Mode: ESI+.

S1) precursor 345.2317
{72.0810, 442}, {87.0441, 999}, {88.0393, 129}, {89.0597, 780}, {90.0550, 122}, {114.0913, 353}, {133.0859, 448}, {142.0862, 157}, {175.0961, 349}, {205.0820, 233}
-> Low-mass fragments fit 142.0862 C7H12NO2+, 114.0913 C6H12NO+, 90.0550 C3H8NO2+, 89.0597 C4H9O2+, 88.0393 C3H6NO2+, 87.0441 C4H7O2+, 72.0810 C4H10N+. No confident formula. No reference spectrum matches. RT 1.0 min.

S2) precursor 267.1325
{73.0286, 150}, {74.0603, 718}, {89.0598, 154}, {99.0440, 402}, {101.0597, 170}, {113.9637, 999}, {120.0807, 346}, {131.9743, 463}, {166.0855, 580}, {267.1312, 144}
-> Composition C13H19N2O4+; not identified further. Likely class: Carboxylic acids and derivatives. Estimated probability 0.92. RT 1.1 min.
Peak formulas, by exact mass: 267.1312: C13H19N2O4+ (precursor) | 166.0855: C9H12NO2+ loss of C4H7NO2 | 120.0807: C8H10N+ loss of C5H9NO4 | 101.0597: C5H9O2+ loss of C8H10N2O2 | 99.0440: C5H7O2+ loss of C8H12N2O2 | 89.0598: C4H9O2+ loss of C9H10N2O2 | 74.0603: C3H8NO+ loss of C10H11NO3 | 73.0286: C3H5O2+ loss of C10H14N2O2

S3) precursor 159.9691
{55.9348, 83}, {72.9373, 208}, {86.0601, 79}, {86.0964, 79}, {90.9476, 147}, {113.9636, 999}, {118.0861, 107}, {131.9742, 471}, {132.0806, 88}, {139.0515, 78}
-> Likely inorganic or metal-containing ion. Estimated probability 0.80. RT 1.1 min.

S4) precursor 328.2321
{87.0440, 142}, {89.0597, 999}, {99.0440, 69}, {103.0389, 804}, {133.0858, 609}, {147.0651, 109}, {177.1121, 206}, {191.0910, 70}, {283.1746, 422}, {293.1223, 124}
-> Likely formula C14H30O7 ([M+NH4]+, ion C14H34NO7+). Likely class: Organooxygen compounds. Estimated probability 0.88. RT 1.1 min.
Peak formulas, by exact mass: 283.1746: C12H27O7+ loss of C2H7N | 177.1121: C8H17O4+ loss of C6H17NO3 | 147.0651: C6H11O4+ loss of C8H23NO3 | 103.0389: C4H7O3+ | 99.0440: C5H7O2+ | 89.0597: C4H9O2+ | 87.0440: C4H7O2+
Structure candidates for C14H30O7 [M+NH4]+, most likely first: CCOCCOCCOCCOCCOCCOCCO, p=38% | CCC(O)COCCOCCOCCOCCOCCO, p=4% | not listed, p=58%

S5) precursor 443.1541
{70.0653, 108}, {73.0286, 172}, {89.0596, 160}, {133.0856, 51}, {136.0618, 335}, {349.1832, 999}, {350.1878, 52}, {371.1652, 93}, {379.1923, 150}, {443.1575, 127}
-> Tentative composition C19H24N4NaO7+. Another ion of the same compound would help confirm this. Some main peaks are unassigned, so the spectrum may be mixed. RT 1.1 min.

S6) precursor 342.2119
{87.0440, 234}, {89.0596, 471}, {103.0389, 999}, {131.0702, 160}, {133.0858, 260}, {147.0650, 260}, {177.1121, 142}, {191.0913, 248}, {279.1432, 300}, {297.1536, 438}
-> Tentatively CCOC(=O)COCCOCCOCCOCCOCCO or a related isomer (C14H28O8, [M+NH4]+). Estimated probability 0.51. RT 1.1 min.
Peak formulas, by exact mass: 297.1536: C12H25O8+ loss of C2H7N | 279.1432: C12H23O7+ loss of C2H9NO | 177.1121: C8H17O4+ loss of C6H15NO4 | 147.0650: C6H11O4+ loss of C8H21NO4 | 131.0702: C6H11O3+ | 103.0389: C4H7O3+ | 89.0596: C4H9O2+ | 87.0440: C4H7O2+
Structure candidates for C14H28O8 [M+NH4]+, most likely first: CCOC(=O)COCCOCCOCCOCCOCCO, p=42% | not listed, p=58%

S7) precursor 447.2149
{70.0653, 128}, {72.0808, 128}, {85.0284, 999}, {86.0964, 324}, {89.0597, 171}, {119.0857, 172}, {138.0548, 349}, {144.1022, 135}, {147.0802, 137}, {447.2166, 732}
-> Low-mass fragments fit 144.1022 C7H14NO2+, 138.0548 C7H8NO2+, 119.0857 C9H11+, 89.0597 C4H9O2+, 86.0964 C5H12N+, 85.0284 C4H5O2+, 72.0808 C4H10N+, 70.0653 C4H8N+. Candidate ion formulas, none certain: C20H35N2O7S+ (score 0.19, explains 91%). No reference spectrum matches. RT 1.1 min.

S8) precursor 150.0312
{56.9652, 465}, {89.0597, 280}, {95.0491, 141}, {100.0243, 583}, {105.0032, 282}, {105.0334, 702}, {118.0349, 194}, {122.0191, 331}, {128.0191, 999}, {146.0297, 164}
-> Low-mass fragments fit 89.0597 C4H9O2+. No confident formula. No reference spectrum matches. RT 1.1 min.

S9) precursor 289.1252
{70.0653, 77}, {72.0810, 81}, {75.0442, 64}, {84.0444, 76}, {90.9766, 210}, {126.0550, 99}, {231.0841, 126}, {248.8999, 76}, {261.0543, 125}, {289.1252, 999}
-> Low-mass fragments fit 126.0550 C6H8NO2+, 84.0444 C4H6NO+, 75.0442 C3H7O2+, 72.0810 C4H10N+, 70.0653 C4H8N+. No confident formula. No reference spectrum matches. RT 1.1 min.

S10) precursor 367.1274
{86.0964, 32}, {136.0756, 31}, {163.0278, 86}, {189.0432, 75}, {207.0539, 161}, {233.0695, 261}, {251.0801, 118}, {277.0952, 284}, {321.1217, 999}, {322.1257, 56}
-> Precursor loses CH2O2 to 321.1217. Candidate ion formulas, none certain: C12H23N4O7S+ (score 0.26, explains 87%). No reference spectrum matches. RT 1.1 min.

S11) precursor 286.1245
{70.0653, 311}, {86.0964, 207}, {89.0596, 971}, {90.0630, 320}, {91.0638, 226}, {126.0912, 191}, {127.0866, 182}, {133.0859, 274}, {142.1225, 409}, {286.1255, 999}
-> Low-mass fragments fit 142.1225 C8H16NO+, 126.0912 C7H12NO+, 89.0596 C4H9O2+, 86.0964 C5H12N+, 70.0653 C4H8N+. No confident formula. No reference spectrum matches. RT 1.1 min.

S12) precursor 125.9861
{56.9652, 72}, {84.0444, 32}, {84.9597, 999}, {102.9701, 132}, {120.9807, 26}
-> Probably not a sample metabolite as such: calcium adduct ion, CaC3H4NO2+. Estimated probability 0.65. RT 1.1 min.

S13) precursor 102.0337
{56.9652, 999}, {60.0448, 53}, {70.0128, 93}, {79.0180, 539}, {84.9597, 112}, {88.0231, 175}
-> No confident formula. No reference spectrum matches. RT 1.2 min.

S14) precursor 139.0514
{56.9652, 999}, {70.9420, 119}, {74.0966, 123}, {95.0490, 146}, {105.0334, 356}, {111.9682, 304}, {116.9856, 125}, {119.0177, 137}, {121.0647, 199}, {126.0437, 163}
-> Low-mass fragments fit 95.0490 C6H7O+. No confident formula. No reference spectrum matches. RT 1.2 min.

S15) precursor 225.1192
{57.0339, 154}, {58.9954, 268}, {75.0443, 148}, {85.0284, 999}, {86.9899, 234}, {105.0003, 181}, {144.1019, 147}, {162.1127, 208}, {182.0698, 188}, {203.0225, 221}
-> Low-mass fragments fit 162.1127 C7H16NO3+, 144.1019 C7H14NO2+, 85.0284 C4H5O2+, 75.0443 C3H7O2+. No confident formula. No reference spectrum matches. RT 1.2 min.

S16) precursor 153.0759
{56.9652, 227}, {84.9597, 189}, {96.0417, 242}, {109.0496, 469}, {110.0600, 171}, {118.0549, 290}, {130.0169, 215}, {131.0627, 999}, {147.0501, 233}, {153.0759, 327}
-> Low-mass fragments fit 110.0600 C6H8NO+, 109.0496 C3H9O4+. No confident formula. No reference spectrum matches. RT 1.2 min.

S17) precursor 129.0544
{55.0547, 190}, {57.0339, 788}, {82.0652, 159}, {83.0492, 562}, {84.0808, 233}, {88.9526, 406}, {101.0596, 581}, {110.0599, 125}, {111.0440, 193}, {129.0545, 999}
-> Precursor loses H2O to 111.0440, CO to 101.0596, CH2O2 to 83.0492, C2H2O3 to 55.0547. Low-mass fragments fit 111.0440 C6H7O2+, 101.0596 C5H9O2+, 83.0492 C5H7O+, 57.0339 C3H5O+, 55.0547 C4H7+. No confident formula. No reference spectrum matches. RT 1.2 min.

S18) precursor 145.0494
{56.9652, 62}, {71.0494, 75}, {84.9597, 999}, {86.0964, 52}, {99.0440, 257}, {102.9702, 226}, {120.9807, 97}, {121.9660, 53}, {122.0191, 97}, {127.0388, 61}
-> Tentative composition C6H9O4+. Some main peaks are unassigned, so the spectrum may be mixed. RT 1.3 min.

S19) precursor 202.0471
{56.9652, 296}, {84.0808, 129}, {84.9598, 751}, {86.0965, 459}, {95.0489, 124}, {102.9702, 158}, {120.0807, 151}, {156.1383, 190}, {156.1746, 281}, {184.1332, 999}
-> Tentative composition C9H9NNaO3+. Some main peaks are unassigned, so the spectrum may be mixed. RT 1.3 min.

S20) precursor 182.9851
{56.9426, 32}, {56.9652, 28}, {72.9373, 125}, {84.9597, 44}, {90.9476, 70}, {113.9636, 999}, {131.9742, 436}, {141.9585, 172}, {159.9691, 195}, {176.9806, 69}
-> Likely inorganic or metal-containing ion. Estimated probability 0.80. RT 1.3 min.

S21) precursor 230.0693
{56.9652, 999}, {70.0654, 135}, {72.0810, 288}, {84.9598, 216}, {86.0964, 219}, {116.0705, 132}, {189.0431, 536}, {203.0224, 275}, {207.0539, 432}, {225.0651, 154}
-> Low-mass fragments fit 116.0705 C5H10NO2+, 86.0964 C5H12N+, 72.0810 C4H10N+, 70.0654 C4H8N+. No confident formula. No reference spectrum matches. RT 1.4 min.

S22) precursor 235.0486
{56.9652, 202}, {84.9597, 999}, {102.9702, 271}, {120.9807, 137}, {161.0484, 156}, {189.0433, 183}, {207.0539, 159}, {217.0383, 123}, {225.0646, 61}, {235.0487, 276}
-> Probably not a sample metabolite as such: calcium adduct ion, CaC7H15O6+. Estimated probability 0.77. RT 1.4 min.

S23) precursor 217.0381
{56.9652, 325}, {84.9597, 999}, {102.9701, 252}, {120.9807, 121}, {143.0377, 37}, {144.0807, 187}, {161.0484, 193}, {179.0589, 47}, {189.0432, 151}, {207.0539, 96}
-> Probably not a sample metabolite as such: calcium adduct ion, CaC7H13O5+. Estimated probability 0.66. RT 1.4 min.

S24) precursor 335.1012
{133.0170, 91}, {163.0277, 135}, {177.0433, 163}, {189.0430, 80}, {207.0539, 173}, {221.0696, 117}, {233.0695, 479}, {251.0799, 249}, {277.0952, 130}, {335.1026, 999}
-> Likely metal adduct ion. Estimated probability 0.61. RT 1.4 min.

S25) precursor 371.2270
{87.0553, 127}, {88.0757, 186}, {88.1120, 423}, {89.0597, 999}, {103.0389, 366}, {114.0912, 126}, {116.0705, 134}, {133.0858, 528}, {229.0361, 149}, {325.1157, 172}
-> Likely Octaethylene glycol, OCCOCCOCCOCCOCCOCCOCCOCCO (C16H34O9, [M+H]+). Estimated probability 0.79. RT 1.4 min.
Peak formulas, by exact mass: 103.0389: C4H7O3+ | 89.0597: C4H9O2+
Structure candidates for C16H34O9 [M+H]+, most likely first: Octaethylene glycol, OCCOCCOCCOCCOCCOCCOCCOCCO, p=79% | not listed, p=21%

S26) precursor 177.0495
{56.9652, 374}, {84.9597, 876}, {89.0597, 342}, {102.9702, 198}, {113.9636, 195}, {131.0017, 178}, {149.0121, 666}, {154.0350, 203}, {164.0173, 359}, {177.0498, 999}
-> No confident formula. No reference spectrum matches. RT 1.4 min.

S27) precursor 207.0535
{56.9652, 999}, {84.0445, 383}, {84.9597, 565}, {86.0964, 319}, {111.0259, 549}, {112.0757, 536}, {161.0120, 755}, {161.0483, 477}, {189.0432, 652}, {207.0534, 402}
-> Probably not a sample metabolite as such: calcium adduct ion, CaC6H15O5+. Estimated probability 0.61. RT 1.5 min.

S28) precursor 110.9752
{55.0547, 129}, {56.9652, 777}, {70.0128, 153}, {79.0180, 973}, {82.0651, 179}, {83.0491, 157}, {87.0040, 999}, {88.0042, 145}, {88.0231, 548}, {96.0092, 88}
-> No confident formula. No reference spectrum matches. RT 1.5 min.

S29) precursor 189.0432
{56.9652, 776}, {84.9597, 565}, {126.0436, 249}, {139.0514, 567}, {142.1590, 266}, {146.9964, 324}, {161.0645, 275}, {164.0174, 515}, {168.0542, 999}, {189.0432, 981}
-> Probably not a sample metabolite as such: calcium adduct ion, CaC7H12NONa+. Estimated probability 0.52. RT 1.5 min.

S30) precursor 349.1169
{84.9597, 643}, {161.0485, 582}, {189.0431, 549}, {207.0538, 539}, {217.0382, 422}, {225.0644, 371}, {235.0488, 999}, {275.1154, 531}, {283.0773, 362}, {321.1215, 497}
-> Probably not a sample metabolite as such: calcium adduct ion, CaC13H25O8+. Estimated probability 0.61. RT 1.5 min.

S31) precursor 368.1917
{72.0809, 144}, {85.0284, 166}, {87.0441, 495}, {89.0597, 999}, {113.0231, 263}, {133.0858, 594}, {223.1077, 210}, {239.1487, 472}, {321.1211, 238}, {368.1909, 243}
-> Precursor loses C5H7NO3 to 239.1487. Candidate ion formulas, none certain: C15H30NO9+ (score 0.82, explains 83%). Assuming C15H30NO9+: fragment formulas: 239.1487 C10H23O6+, 113.0231 C5H5O3+, 89.0597 C4H9O2+, 87.0441 C4H7O2+, 85.0284 C4H5O2+. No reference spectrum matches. RT 1.5 min.

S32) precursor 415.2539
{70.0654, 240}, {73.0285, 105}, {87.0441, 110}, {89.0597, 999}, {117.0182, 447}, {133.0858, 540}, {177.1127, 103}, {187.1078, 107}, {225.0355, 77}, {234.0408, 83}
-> Low-mass fragments fit 117.0182 C4H5O4+, 89.0597 C4H9O2+, 87.0441 C4H7O2+, 73.0285 C3H5O2+, 70.0654 C4H8N+. No confident formula. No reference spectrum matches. RT 1.5 min.

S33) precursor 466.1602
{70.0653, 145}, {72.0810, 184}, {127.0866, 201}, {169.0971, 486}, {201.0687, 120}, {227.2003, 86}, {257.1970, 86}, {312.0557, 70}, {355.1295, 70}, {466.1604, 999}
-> Low-mass fragments fit 169.0971 C8H13N2O2+, 127.0866 C6H11N2O+, 72.0810 C4H10N+, 70.0653 C4H8N+. Candidate ion formulas, none certain: C19H29N3NaO7S+ (score 0.08, explains 88%). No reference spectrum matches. RT 1.5 min.

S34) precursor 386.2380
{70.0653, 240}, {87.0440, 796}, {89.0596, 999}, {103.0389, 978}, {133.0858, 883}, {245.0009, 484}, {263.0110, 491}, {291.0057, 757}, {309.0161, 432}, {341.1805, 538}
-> Tentative composition C16H36NO9+. Estimated probability 0.59. RT 1.6 min.
Peak formulas, by exact mass: 341.1805: C14H29O9+ loss of C2H7N | 103.0389: C4H7O3+ | 89.0596: C4H9O2+ | 87.0440: C4H7O2+ | 70.0653: C4H8N+
Structure candidates for C16H35NO9 [M+H]+, most likely first: NC(O)COCCOCCOCCOCCOCCOCCOCCO, p=10% | NOCCOCCOCCOCCOCCOCCOCCOCCO, p=5% | not listed, p=85%

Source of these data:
Species: Homo sapiens
Acquired on: Q Exactive
Study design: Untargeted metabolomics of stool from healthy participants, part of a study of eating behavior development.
Method: C18 RP-UHPLC, Q Exactive, positive mode
Clinical group: healthy
Extract: ethanol-water (9:1)
Material: stool
Dataset: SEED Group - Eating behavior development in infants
